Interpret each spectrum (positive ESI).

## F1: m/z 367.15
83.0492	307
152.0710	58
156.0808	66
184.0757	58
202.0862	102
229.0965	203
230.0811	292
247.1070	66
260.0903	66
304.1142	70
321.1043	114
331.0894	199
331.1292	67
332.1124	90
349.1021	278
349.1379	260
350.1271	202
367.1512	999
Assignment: Fragments with one fitting formula: 156.0808 C11H10N+, 152.0710 C8H10NO2+, 83.0492 C5H7O+. RT 1.6 min.

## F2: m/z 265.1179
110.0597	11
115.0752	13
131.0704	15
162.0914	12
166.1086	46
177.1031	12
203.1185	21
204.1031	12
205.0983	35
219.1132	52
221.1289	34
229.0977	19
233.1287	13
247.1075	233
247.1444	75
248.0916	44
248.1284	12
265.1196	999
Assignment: Fragments with one fitting formula: 131.0704 C6H11O3+, 115.0752 C6H11O2+. RT 2.0 min.

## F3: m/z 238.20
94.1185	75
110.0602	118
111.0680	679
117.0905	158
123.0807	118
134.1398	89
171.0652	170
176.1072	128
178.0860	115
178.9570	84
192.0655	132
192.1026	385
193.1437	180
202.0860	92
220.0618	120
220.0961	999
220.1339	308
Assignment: No annotation. RT 1.9 min.

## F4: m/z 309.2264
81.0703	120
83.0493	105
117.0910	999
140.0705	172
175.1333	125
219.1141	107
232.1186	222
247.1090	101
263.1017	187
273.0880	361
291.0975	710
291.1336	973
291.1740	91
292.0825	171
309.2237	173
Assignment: Fragments with one fitting formula: 140.0705 C7H10NO2+, 117.0910 C6H13O2+, 83.0493 C5H7O+, 81.0703 C6H9+. RT 1.5 min.

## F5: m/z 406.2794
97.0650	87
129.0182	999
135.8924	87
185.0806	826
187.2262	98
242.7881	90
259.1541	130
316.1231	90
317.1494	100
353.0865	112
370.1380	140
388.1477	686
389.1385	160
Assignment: Fragments with one fitting formula: 129.0182 C5H5O4+, 97.0650 C6H9O+. RT 2.1 min.

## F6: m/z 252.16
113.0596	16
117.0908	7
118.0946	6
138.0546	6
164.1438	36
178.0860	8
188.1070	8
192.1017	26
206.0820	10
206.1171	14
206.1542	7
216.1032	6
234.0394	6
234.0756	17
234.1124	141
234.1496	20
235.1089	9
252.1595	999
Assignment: Fragments with one fitting formula: 164.1438 C11H18N+, 113.0596 C6H9O2+. RT 2.1 min.

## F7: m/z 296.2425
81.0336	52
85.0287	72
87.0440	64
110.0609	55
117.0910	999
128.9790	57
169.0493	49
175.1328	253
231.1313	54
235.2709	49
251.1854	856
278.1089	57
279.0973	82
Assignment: Fragments with one fitting formula: 87.0440 C4H7O2+, 85.0287 C4H5O2+, 81.0336 C5H5O+. RT 1.3 min.

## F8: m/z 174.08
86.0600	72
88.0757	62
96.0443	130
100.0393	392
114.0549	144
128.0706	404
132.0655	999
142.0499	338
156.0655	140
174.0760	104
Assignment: Unknown. RT 1.6 min.

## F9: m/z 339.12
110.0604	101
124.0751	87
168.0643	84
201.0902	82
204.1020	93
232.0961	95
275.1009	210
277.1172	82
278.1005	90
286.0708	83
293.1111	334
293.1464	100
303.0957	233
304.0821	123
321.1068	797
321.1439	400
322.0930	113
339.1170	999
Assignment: Fragments with one fitting formula: 110.0604 C6H8NO+. RT 2.0 min.

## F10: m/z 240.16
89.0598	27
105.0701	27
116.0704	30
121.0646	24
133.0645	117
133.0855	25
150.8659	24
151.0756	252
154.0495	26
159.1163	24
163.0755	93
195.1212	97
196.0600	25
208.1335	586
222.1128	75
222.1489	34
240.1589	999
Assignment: Fragments with one fitting formula: 151.0756 C9H11O2+, 116.0704 C5H10NO2+. RT 1.3 min.

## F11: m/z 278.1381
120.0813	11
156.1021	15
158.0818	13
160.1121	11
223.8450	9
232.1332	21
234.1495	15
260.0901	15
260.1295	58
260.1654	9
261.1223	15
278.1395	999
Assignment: Fragments with one fitting formula: 160.1121 C11H14N+, 158.0818 C7H12NO3+, 156.1021 C8H14NO2+, 120.0813 C8H10N+. Often a marker: 120.0813 (phenylalanine immonium); isomers are possible. RT 1.9 min.

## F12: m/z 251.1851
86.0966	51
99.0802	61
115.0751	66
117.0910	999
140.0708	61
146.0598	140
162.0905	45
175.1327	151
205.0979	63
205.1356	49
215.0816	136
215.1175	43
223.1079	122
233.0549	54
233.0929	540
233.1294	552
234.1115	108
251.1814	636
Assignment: Fragments with one fitting formula: 117.0910 C6H13O2+, 86.0966 C5H12N+. RT 2.1 min.

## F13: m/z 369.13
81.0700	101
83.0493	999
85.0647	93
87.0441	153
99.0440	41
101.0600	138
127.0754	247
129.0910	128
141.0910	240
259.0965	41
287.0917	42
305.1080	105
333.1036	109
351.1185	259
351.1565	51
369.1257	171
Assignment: Fragments with one fitting formula: 141.0910 C8H13O2+, 129.0910 C7H13O2+, 127.0754 C7H11O2+, 101.0600 C5H9O2+, 87.0441 C4H7O2+, 85.0647 C5H9O+, 83.0493 C5H7O+, 81.0700 C6H9+. RT 2.0 min.

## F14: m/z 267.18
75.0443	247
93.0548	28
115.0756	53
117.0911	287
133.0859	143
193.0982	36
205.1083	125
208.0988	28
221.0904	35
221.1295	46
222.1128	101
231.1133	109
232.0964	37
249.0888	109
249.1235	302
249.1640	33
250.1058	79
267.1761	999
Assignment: Fragments with one fitting formula: 133.0859 C6H13O3+, 117.0911 C6H13O2+, 93.0548 C3H9O3+, 75.0443 C3H7O2+. Often a marker: 133.0859 (polyethylene glycol unit); isomers are possible. RT 1.9 min.

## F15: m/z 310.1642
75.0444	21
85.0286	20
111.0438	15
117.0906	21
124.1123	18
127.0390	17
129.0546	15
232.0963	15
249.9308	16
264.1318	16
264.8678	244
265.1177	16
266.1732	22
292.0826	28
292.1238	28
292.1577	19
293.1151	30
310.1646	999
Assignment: Fragments with one fitting formula: 129.0546 C6H9O3+, 127.0390 C6H7O3+, 124.1123 C8H14N+, 111.0438 C6H7O2+, 85.0286 C4H5O2+, 75.0444 C3H7O2+. RT 1.1 min.

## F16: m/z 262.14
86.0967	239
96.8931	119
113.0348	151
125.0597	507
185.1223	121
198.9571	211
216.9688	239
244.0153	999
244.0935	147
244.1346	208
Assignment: Fragments with one fitting formula: 125.0597 C7H9O2+, 113.0348 C4H5N2O2+, 86.0967 C5H12N+. Often a marker: 86.0967 (leucine or isoleucine immonium); isomers are possible. RT 1.3 min.

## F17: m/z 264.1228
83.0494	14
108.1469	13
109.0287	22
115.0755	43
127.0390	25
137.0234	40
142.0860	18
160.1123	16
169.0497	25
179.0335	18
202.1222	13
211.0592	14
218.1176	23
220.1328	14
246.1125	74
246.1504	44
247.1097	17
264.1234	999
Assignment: Fragments with one fitting formula: 169.0497 C8H9O4+, 160.1123 C11H14N+, 142.0860 C7H12NO2+, 127.0390 C6H7O3+, 115.0755 C6H11O2+, 109.0287 C6H5O2+, 83.0494 C5H7O+. RT 1.6 min.

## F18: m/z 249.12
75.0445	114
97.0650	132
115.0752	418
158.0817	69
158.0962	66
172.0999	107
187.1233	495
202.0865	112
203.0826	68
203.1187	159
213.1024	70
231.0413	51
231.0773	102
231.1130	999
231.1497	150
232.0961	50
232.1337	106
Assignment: Fragments with one fitting formula: 158.0817 C7H12NO3+, 115.0752 C6H11O2+, 97.0650 C6H9O+, 75.0445 C3H7O2+. RT 1.9 min.

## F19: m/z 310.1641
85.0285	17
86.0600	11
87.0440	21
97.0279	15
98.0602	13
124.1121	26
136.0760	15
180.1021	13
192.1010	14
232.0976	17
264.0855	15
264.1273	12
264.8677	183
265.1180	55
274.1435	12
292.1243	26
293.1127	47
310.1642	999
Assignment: Fragments with one fitting formula: 136.0760 C8H10NO+, 124.1121 C8H14N+, 98.0602 C5H8NO+, 87.0440 C4H7O2+, 86.0600 C4H8NO+, 85.0285 C4H5O2+. RT 1.7 min.

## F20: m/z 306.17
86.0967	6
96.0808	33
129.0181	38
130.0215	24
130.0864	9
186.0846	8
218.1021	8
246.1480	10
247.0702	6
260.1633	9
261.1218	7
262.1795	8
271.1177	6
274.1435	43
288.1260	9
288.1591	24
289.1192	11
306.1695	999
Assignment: Fragments with one fitting formula: 130.0864 C6H12NO2+, 129.0181 C5H5O4+, 96.0808 C6H10N+, 86.0967 C5H12N+. RT 2.1 min.

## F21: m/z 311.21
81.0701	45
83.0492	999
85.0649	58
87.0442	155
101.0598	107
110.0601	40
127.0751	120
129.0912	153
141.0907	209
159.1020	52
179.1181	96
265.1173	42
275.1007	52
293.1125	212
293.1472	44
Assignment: Fragments with one fitting formula: 101.0598 C5H9O2+, 87.0442 C4H7O2+, 85.0649 C5H9O+, 83.0492 C5H7O+. RT 1.4 min.

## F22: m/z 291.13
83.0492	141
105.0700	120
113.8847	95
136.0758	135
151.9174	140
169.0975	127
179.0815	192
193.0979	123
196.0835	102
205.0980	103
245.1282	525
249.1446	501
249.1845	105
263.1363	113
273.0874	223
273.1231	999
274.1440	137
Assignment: Fragments with one fitting formula: 169.0975 C8H13N2O2+, 136.0758 C8H10NO+, 105.0700 C8H9+, 83.0492 C5H7O+. RT 1.9 min.

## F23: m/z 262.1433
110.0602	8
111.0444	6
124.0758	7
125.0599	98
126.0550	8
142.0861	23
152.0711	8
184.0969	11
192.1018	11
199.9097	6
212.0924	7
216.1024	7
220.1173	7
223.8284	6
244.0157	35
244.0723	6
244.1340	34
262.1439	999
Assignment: Fragments with one fitting formula: 152.0711 C8H10NO2+, 142.0861 C7H12NO2+, 126.0550 C6H8NO2+, 125.0599 C7H9O2+, 124.0758 C7H10NO+, 111.0444 C6H7O2+, 110.0602 C6H8NO+. RT 1.9 min.

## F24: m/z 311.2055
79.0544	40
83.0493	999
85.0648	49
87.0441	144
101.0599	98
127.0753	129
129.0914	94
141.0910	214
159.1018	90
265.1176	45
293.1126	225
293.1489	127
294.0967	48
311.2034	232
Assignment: Fragments with one fitting formula: 141.0910 C8H13O2+, 129.0914 C7H13O2+, 127.0753 C7H11O2+, 101.0599 C5H9O2+, 87.0441 C4H7O2+, 83.0493 C5H7O+. RT 1.6 min.

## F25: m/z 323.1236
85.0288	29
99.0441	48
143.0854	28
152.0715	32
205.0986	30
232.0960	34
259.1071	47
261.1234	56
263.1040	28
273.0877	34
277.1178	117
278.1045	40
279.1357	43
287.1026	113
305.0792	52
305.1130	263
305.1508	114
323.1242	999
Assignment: Fragments with one fitting formula: 143.0854 C11H11+, 99.0441 C5H7O2+, 85.0288 C4H5O2+. RT 1.2 min.

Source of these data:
Source given for the study: environmental samples
MS platform: Q Exactive
Preparation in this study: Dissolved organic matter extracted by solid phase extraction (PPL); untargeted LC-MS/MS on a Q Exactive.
Extract: solid phase extraction PPL
Material: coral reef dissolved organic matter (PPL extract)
Setting: coral reef incubation experiment
Data set: Coral reef DOM - REACTOME Hawaii 2017
